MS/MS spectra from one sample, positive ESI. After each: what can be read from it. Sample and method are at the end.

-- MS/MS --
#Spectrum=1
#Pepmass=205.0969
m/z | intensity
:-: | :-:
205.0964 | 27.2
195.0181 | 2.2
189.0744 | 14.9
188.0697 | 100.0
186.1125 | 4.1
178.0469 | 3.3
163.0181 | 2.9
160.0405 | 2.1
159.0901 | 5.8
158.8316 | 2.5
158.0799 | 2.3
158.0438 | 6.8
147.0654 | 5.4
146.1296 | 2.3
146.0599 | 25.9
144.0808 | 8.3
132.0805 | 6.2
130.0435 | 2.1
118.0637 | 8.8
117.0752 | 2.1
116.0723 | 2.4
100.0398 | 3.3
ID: Neutral losses: NH3 to 188.0697. Likely Tryptophan, NC(Cc1c[nH]c2ccccc12)C(=O)O (C11H12N2O2, [M+H]+). Class: Indoles and derivatives. This scan alone may not settle the call. Eluted at 1.8 min.
Candidates for C11H12N2O2 [M+H]+, with the chance of each: Tryptophan, NC(Cc1c[nH]c2ccccc12)C(=O)O 0.72; something else 0.28

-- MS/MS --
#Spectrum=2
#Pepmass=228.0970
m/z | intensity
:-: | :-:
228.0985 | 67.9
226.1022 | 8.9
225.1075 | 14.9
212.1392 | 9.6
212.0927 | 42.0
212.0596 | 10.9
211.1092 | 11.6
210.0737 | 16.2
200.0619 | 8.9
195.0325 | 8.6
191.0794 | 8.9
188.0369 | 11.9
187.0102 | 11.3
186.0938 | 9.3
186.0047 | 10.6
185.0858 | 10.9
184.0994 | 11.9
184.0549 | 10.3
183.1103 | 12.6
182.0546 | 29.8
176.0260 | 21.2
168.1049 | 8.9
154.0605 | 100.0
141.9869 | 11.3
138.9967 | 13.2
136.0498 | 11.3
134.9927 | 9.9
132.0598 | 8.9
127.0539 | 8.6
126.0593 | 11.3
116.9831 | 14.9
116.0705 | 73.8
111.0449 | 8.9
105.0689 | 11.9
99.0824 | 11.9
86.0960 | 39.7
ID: Neutral losses: C2H6O to 182.0546. Fragments with one fitting formula: 154.0605 C6H8N3O2+, 116.0705 C5H10NO2+, 86.0960 C5H12N+. Often a marker: 86.0960 (leucine or isoleucine immonium); isomers are possible. Eluted at 1.8 min.

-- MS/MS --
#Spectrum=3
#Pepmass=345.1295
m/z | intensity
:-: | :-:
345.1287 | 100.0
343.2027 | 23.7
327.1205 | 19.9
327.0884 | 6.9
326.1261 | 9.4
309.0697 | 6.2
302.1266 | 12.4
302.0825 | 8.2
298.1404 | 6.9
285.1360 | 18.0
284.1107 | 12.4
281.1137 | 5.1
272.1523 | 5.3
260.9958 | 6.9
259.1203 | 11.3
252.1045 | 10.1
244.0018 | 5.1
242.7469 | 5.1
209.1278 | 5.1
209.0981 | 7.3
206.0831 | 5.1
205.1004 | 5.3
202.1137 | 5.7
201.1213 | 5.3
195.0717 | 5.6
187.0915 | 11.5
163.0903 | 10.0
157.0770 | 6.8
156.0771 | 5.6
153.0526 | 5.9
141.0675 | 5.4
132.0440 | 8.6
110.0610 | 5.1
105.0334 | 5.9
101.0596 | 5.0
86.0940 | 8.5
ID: Neutral losses: CH2O2 + H2O to 281.1137. Fragments with one fitting formula: 156.0771 C6H10N3O2+, 101.0596 C5H9O2+. Eluted at 1.9 min.

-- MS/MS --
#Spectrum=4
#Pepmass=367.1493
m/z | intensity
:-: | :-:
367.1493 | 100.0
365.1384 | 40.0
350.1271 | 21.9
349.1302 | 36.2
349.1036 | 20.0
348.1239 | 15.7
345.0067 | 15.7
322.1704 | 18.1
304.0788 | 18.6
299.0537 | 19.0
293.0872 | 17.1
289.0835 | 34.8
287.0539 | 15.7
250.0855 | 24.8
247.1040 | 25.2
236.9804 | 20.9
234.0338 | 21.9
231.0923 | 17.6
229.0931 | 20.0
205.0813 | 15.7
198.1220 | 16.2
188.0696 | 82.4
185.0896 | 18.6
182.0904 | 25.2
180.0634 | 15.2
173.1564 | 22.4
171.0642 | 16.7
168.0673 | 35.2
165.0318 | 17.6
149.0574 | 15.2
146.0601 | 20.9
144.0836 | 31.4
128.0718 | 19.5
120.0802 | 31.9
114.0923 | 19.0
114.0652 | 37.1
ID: Tentative composition C17H23N2O7+. The call may need more than this one scan. Eluted at 1.9 min.

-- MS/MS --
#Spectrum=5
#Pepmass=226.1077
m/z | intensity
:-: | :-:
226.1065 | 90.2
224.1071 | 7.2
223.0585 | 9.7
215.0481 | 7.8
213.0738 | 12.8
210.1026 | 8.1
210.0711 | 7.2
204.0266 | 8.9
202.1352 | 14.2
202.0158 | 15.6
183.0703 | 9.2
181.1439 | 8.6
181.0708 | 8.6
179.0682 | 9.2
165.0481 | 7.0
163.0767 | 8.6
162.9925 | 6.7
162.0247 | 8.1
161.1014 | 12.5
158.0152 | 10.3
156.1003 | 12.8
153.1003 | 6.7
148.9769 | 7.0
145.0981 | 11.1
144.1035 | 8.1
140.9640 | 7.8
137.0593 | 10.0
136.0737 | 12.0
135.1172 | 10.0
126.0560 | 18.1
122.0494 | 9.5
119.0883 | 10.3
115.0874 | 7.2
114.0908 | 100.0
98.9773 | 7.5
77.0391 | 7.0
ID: Tentative composition C11H16NO4+. This scan alone may not settle the call. Eluted at 1.9 min.

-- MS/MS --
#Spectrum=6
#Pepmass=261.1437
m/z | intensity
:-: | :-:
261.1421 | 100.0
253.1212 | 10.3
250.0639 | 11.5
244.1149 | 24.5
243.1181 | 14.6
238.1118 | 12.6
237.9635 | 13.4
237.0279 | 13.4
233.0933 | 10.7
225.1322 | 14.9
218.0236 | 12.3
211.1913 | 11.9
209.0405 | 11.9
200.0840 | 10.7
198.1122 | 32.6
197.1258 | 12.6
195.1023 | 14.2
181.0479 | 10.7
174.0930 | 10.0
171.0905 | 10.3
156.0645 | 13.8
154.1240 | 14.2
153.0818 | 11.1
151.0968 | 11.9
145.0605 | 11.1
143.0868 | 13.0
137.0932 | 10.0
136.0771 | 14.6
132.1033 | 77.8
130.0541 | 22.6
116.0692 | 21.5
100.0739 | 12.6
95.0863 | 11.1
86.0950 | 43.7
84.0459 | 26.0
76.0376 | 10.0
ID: Fragments with one fitting formula: 151.0968 C6H15O4+, 145.0605 C5H9N2O3+. Eluted at 1.9 min.

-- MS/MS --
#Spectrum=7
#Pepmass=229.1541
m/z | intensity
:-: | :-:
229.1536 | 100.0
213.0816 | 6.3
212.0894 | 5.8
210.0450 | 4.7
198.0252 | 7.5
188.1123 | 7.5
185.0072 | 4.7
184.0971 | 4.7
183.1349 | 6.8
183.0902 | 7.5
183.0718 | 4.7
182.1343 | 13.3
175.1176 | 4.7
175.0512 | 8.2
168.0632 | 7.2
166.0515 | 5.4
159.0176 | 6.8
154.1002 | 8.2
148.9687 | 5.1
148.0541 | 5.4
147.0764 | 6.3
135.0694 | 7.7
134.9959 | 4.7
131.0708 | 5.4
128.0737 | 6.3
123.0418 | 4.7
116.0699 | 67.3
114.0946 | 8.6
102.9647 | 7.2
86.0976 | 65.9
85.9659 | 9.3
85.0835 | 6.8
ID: Fragment formulas: 147.0764 C5H11N2O3+, 116.0699 C5H10NO2+. Likely formula C11H20N2O3 ([M+H]+, ion C11H21N2O3+). Eluted at 1.9 min.

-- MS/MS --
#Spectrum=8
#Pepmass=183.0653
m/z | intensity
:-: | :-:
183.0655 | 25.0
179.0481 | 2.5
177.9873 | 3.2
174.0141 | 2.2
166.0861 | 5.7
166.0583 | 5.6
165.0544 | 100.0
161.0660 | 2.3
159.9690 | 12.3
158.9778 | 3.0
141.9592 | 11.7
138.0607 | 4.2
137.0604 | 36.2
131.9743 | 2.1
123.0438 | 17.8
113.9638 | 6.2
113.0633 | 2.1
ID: Neutral losses: H2O to 165.0544, CH2O2 to 137.0604, C2H4O2 to 123.0438. Tentative composition C9H11O4+. This scan alone may not settle the call. Eluted at 2.0 min.
Candidates for C9H10O4 [M+H]+, with the chance of each: 3,5-Dihydroxyphenylpropionoic acid, O=C(O)CCc1cc(O)cc(O)c1 0.32; Dihydrocaffeic acid, O=C(O)CCc1ccc(O)c(O)c1 0.10; something else 0.58

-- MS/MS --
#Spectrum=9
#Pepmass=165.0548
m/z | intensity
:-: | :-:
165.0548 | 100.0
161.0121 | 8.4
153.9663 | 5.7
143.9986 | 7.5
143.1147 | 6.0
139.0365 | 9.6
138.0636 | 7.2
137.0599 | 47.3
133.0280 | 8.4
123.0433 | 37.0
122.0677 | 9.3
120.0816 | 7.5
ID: Neutral losses: CO to 137.0599, CH4O to 133.0280, C2H2O to 123.0433. Fragments with one fitting formula: 137.0599 C8H9O2+. Eluted at 2.0 min.

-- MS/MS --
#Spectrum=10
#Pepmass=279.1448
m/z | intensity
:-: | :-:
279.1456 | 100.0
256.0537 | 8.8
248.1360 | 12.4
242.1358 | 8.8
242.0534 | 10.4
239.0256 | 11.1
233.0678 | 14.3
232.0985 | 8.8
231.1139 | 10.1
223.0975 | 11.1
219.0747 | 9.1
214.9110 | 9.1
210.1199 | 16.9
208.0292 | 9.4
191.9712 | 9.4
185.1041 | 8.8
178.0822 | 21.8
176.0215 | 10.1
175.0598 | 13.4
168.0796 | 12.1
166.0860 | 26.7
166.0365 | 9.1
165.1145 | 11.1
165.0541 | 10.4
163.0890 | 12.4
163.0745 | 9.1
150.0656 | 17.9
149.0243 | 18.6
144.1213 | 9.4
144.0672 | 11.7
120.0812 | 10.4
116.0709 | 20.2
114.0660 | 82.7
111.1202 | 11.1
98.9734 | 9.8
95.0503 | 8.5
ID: Fragments with one fitting formula: 150.0656 C7H8N3O+, 120.0812 C8H10N+, 116.0709 C5H10NO2+, 114.0660 C4H8N3O+. Formula candidates: C13H19N4O3+ 0.11. Eluted at 2.1 min.

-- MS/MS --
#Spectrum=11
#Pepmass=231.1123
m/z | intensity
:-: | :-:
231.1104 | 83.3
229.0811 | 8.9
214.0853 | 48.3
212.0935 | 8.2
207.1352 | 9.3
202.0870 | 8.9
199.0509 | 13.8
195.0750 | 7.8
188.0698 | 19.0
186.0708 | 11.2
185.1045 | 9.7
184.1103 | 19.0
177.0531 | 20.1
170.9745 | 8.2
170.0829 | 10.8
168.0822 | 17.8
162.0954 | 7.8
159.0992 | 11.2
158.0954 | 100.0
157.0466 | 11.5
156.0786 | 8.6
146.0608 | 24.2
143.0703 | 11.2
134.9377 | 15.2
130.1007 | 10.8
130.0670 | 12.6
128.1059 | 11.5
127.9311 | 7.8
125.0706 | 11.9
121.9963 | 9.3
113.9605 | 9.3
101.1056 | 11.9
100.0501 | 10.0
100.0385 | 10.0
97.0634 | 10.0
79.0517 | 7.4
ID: Neutral losses: NH3 to 214.0853. Fragments with one fitting formula: 125.0706 C6H9N2O+. Eluted at 2.2 min.

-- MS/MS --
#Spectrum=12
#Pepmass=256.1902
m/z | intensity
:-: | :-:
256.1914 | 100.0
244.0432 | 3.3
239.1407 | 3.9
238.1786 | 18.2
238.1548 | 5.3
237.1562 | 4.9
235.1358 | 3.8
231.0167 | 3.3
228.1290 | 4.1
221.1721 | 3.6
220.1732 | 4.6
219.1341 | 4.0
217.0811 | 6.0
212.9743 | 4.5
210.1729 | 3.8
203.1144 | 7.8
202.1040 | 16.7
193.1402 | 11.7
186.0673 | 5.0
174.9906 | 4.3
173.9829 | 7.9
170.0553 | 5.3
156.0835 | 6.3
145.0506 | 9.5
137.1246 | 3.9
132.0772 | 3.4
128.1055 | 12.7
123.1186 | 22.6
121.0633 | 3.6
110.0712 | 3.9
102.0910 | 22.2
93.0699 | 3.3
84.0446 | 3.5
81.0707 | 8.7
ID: Neutral losses: H2O to 238.1786. Fragments with one fitting formula: 102.0910 C5H12NO+, 93.0699 C7H9+, 84.0446 C4H6NO+. Often a marker: 84.0446 (glutamate or glutamine fragment); isomers are possible. Eluted at 2.2 min.

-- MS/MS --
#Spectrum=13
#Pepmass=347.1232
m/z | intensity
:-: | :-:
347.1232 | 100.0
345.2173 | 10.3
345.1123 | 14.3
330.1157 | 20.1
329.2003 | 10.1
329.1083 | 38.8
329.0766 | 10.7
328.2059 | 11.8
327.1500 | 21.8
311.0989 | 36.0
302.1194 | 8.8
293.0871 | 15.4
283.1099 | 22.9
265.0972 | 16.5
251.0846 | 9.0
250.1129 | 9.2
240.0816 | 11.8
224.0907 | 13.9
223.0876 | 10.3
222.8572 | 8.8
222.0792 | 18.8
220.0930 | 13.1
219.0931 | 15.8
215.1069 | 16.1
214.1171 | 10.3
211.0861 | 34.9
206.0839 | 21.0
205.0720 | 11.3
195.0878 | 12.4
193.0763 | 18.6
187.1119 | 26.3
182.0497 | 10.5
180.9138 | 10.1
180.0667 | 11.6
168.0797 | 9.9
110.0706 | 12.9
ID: Fragments: 265.0972 C16H13N2O2+, 211.0861 C13H11N2O+, 193.0763 C13H9N2+, 187.1119 C13H15O+. Likely formula C17H18N2O6 ([M+H]+, ion C17H19N2O6+). Eluted at 2.2 min.

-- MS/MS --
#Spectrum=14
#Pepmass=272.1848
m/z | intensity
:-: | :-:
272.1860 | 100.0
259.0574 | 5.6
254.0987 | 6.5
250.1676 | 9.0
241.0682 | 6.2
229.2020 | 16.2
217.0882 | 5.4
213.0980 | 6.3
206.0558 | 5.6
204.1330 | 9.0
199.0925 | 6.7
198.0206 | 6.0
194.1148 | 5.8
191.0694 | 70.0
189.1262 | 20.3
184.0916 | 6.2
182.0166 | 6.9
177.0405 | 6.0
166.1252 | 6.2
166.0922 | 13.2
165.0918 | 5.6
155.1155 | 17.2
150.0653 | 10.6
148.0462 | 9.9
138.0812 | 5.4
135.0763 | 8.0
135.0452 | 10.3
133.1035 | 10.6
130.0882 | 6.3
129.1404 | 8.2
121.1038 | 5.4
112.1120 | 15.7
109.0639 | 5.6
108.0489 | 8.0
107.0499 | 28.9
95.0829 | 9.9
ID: Fragments with one fitting formula: 112.1120 C7H14N+. Eluted at 2.3 min.

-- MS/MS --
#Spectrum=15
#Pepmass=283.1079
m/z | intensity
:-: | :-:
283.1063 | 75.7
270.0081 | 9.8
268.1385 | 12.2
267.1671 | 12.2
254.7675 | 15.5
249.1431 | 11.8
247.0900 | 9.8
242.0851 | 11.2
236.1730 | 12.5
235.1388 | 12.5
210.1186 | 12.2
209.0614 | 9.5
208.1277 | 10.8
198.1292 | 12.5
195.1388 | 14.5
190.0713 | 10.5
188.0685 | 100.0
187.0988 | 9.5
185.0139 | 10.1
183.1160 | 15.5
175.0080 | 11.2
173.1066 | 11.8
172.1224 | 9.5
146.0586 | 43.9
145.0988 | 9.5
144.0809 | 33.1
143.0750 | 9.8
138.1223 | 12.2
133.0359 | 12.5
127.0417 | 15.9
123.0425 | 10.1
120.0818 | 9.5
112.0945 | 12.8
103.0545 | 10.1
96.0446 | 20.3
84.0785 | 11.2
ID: Fragments with one fitting formula: 173.1066 C11H13N2+, 144.0809 C10H10N+, 103.0545 C8H7+, 96.0446 C5H6NO+. Eluted at 2.3 min.

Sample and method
Sample origin: Mus musculus
MS platform: maXis
Data set: CalTech murine model autism study
